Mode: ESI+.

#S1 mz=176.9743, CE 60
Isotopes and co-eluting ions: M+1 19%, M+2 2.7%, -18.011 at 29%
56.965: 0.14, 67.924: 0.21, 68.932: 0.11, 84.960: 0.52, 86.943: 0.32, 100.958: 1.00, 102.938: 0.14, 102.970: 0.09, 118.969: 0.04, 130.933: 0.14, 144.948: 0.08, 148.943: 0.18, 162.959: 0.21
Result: Reads as inorganic or metal-containing ion. (p = 0.80). Elutes at 534 s.

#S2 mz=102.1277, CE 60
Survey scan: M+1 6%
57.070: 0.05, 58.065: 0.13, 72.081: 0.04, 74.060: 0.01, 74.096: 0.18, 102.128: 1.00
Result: [M+H]+ of C6H15N; best candidate, uncertain: Triethylamine, CCN(CC)CC. Likely class: Organonitrogen compounds. (p = 0.62). Elutes at 534 s.
Structure candidates for C6H15N [M+H]+, most likely first: Triethylamine, CCN(CC)CC 0.62; other 0.38
Peaks: 102.128 = C6H16N+ (precursor); 74.096 = C4H12N+ (loss of C2H4); 72.081 = C4H10N+ (loss of C2H6); 58.065 = C3H8N+ (loss of C3H8); 57.070 = C4H9+ (loss of C2H7N)

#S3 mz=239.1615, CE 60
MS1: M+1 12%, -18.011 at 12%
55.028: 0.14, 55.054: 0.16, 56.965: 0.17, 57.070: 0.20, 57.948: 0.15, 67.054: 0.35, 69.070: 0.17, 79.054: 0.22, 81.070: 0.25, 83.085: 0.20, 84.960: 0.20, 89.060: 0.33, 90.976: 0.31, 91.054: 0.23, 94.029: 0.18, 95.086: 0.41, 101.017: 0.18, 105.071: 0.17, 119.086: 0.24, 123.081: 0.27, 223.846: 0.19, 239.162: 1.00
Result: C12H24NaO3+; most likely C12H24O3 as [M+Na]+. No structure assigned. This scan alone may not settle the call. (p = 0.72). Elutes at 535 s.
Peaks: 239.162 = C12H24NaO3+ (precursor); 123.081 = C8H11O+; 119.086 = C9H11+; 105.071 = C8H9+; 95.086 = C7H11+; 91.054 = C7H7+; 83.085 = C6H11+; 81.070 = C6H9+; 79.054 = C6H7+; 69.070 = C5H9+; 67.054 = C5H7+; 57.070 = C4H9+; 55.054 = C4H7+

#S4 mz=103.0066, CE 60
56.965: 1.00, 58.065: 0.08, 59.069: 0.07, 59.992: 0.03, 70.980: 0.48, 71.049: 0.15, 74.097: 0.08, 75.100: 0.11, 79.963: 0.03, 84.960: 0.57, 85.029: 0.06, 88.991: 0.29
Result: Reads as inorganic or metal-containing ion. (p = 0.80) The spectrum may be mixed. Elutes at 534 s.

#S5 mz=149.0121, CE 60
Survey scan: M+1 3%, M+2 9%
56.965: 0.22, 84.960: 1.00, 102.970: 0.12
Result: Likely calcium adduct ion: CaC3H9O4+. (p = 0.96). Elutes at 536 s.

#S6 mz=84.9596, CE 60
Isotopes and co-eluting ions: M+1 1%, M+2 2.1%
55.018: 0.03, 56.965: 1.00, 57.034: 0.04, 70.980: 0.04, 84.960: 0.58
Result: Reads as inorganic or metal-containing ion. (p = 0.80). Elutes at 534 s.

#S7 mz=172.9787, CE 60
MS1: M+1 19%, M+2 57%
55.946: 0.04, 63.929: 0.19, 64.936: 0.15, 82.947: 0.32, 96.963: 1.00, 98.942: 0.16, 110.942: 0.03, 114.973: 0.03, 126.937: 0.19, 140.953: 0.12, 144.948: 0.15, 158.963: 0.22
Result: Reads as inorganic or metal-containing ion. (p = 0.80). Elutes at 535 s.

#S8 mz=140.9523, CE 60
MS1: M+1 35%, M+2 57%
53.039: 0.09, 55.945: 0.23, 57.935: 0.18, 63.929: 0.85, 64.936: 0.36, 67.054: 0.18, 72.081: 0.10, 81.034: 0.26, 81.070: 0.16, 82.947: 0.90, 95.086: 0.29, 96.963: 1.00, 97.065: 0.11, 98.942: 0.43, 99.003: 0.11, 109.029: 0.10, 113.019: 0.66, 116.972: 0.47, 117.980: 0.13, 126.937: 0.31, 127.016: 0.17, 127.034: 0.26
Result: Reads as inorganic or metal-containing ion. This scan alone may not settle the call. (p = 0.78). Elutes at 535 s.

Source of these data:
Instrument: Thermo Q Exactive Orbitrap
Study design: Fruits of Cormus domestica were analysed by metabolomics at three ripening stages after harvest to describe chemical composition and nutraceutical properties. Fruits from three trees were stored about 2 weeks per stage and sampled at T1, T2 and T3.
Run type: standard
Method: positive mode, data-dependent top5 MS2
Material: cytokinin standard mix
Sample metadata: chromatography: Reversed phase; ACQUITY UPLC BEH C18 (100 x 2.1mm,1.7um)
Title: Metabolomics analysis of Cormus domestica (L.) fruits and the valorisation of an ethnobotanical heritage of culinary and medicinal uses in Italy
